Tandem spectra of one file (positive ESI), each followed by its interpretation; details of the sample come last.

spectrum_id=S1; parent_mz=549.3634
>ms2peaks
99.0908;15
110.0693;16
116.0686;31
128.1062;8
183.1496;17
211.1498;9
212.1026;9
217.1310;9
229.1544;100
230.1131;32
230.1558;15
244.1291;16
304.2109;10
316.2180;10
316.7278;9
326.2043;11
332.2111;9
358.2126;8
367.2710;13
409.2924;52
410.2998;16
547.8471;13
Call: Fragments with one fitting formula: 116.0686 C5H10NO2+, 99.0908 C5H11N2+. Observed at 406 s.

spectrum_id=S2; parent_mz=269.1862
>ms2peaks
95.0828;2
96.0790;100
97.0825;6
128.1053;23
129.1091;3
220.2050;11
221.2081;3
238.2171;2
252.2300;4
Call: Tentative formulas, best first: C14H25N2O3+, score 0.18. Observed at 418 s.

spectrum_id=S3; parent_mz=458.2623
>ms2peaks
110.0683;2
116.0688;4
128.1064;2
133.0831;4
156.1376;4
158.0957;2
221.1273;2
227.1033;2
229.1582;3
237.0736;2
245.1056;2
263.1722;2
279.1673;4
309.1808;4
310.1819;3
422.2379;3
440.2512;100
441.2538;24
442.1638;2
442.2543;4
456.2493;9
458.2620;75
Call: Tentative formulas, best first: C25H36N3O5+, score 0.72. Top candidate: [M+H]+ of C25H35N3O5. If C25H36N3O5+: main product ions: 440.2512 C25H34N3O4+, 279.1673 C15H23N2O3+. Losses from the precursor: H2O to 440.2512. Observed at 419 s.

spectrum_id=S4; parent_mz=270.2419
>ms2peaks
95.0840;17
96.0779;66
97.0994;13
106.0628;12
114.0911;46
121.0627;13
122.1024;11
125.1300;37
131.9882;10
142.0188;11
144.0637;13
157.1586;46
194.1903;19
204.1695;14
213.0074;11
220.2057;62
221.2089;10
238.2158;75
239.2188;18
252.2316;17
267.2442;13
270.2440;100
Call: Losses from the precursor: H2O to 252.2316, CH4O to 238.2158. Fragments with one fitting formula: 125.1300 C9H17+, 97.0994 C7H13+. Observed at 430 s.

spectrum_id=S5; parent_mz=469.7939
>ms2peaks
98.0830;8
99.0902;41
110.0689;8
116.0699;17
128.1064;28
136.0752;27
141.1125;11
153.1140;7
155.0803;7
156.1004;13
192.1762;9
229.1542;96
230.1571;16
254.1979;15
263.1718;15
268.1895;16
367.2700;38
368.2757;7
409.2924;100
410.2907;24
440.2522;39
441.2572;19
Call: Fragments with one fitting formula: 116.0699 C5H10NO2+, 99.0902 C5H11N2+. Observed at 430 s.

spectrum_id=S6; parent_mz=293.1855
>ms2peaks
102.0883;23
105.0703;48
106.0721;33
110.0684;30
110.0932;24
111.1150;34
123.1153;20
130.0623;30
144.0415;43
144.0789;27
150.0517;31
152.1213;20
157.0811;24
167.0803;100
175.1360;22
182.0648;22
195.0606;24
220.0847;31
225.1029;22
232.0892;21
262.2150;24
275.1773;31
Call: Tentative formulas, best first: C16H25N2O3+, score 0.62. Top candidate: [M+H]+ of C16H24N2O3. If C16H25N2O3+: peaks explained: 167.0803 C8H11N2O2+, 150.0517 C8H8NO2+, 144.0789 C10H10N+, 144.0415 C9H6NO+, 130.0623 C9H8N+, 123.1153 C9H15+, 111.1150 C8H15+, 105.0703 C8H9+. Observed at 435 s.

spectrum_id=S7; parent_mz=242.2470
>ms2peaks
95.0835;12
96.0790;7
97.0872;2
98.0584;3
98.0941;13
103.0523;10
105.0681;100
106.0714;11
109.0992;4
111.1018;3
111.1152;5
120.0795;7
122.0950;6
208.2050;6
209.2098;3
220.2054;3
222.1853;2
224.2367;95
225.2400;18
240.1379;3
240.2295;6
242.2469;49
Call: Likely formula C15H31NO ([M+H]+, ion C15H32NO+). Observed at 441 s.

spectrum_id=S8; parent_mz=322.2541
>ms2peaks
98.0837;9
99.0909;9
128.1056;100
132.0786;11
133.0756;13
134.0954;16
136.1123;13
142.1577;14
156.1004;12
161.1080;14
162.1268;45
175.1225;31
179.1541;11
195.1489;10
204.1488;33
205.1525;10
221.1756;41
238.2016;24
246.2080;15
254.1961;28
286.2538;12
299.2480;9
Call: Fragments with one fitting formula: 142.1577 C9H20N+, 136.1123 C9H14N+, 99.0909 C5H11N2+. Observed at 443 s.

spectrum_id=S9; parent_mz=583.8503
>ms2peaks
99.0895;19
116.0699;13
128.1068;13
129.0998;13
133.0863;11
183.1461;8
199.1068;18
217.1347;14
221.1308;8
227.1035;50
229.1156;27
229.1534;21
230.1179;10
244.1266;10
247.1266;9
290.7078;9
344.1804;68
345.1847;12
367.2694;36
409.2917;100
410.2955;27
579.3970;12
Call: Fragments with one fitting formula: 116.0699 C5H10NO2+, 99.0895 C5H11N2+. Observed at 450 s.

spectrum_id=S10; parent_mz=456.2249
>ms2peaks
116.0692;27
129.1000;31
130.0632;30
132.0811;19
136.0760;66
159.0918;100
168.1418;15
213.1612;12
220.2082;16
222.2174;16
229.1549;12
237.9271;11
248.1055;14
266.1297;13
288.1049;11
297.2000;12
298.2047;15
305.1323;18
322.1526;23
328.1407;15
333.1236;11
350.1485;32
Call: Fragments with one fitting formula: 116.0692 C5H10NO2+. Observed at 457 s.

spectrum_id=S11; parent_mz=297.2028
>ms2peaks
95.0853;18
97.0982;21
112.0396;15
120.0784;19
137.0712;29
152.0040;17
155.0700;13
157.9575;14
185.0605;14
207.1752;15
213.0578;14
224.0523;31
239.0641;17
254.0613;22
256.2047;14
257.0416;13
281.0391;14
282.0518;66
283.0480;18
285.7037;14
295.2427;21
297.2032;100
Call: Fragments with one fitting formula: 95.0853 C7H11+. Observed at 459 s.

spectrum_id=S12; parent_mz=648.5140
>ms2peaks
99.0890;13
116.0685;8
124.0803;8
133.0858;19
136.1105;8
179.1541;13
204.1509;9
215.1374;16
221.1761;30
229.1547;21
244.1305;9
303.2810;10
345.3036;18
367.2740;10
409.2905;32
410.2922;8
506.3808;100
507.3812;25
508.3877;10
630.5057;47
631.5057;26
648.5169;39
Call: Ion formula probably C39H70NO6+. Estimated probability 0.51. Observed at 463 s.
Peak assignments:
648.5169 precursor
630.5057 C39H68NO5+ (H2O lost)
506.3808 C30H52NO5+
409.2905 C24H41O5+
244.1305 C15H18NO2+
229.1547 C16H21O+
136.1105 C9H14N+
116.0685 C5H10NO2+

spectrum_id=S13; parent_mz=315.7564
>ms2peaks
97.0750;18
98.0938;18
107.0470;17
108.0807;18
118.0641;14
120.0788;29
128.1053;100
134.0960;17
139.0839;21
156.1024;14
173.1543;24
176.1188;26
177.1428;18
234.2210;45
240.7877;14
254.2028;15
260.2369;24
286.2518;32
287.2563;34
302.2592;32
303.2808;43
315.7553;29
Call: Fragments with one fitting formula: 108.0807 C7H10N+, 98.0938 C6H12N+. Observed at 463 s.

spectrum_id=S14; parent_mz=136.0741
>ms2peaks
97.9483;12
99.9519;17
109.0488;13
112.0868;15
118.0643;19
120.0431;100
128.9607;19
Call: Ion formula probably C8H10NO+. Estimated probability 0.74. Observed at 470 s.
Peak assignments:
120.0431 C7H6NO+ (CH4 lost)
118.0643 C8H8N+ (H2O lost)

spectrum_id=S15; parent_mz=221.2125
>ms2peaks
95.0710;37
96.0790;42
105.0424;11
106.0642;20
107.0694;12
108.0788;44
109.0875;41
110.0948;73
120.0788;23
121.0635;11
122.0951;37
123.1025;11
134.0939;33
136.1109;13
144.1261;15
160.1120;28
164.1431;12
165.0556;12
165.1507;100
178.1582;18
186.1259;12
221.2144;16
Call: Losses from the precursor: C4H8 to 165.1507. Fragments with one fitting formula: 164.1431 C11H18N+. Observed at 497 s.

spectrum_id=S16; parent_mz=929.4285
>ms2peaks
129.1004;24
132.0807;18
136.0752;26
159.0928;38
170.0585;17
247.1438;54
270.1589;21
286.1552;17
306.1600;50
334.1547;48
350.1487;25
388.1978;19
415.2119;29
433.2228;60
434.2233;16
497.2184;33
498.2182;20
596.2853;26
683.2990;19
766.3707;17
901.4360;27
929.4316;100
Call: Ion formula probably C54H57N8O7+. Estimated probability 0.52. Observed at 508 s.
Peak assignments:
929.4316 precursor
901.4360 C53H57N8O6+ (CO lost)
270.1589 C16H20N3O+
170.0585 C11H8NO+
136.0752 C8H10NO+
132.0807 C9H10N+
129.1004 C6H13N2O+

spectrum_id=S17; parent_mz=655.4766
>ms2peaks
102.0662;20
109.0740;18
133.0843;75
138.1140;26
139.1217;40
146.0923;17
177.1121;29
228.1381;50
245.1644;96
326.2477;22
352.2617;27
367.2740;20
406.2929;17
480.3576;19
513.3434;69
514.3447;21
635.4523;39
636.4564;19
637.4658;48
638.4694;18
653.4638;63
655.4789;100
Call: Tentative formulas, best first: C36H68N2O6P+, score 0.15. Losses from the precursor: H2O to 637.4658. Observed at 509 s.

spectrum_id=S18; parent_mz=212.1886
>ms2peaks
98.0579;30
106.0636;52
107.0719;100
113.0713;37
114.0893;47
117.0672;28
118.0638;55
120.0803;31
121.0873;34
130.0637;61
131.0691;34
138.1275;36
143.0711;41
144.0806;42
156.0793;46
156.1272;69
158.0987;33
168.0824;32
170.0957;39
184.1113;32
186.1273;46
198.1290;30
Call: Fragments with one fitting formula: 138.1275 C9H16N+. Observed at 539 s.

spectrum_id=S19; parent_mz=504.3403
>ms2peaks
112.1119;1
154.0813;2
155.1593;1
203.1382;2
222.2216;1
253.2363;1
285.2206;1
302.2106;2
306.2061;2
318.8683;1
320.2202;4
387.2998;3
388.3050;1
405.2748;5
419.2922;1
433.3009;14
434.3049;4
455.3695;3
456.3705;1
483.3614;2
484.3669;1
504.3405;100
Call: Tentative formulas, best first: C28H46N3O5+, score 0.10. Fragments with one fitting formula: 112.1119 C7H14N+. Observed at 639 s.

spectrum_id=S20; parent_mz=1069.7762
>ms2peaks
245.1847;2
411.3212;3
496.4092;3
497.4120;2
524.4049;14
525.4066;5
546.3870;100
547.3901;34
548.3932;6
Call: Ion formula probably C58H106N6NaO10+. This ion alone may not settle the call. Some main peaks are unassigned, so the spectrum may be mixed. Observed at 709 s.

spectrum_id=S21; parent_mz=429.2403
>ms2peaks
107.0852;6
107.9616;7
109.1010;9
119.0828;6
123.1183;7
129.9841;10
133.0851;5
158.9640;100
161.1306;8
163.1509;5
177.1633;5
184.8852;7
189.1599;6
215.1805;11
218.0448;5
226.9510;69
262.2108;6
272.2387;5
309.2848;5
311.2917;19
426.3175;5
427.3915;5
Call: Fragments with one fitting formula: 109.1010 C8H13+, 107.0852 C8H11+. Observed at 855 s.

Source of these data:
Organism: Xenorhabdus
Acquired on: impact
Preparation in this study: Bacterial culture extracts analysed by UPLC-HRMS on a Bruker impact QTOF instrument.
Project: Xenorhabdus Photorhabdus GoetheUni
Keywords: Xenorhabdus, Photorhabus
Accession: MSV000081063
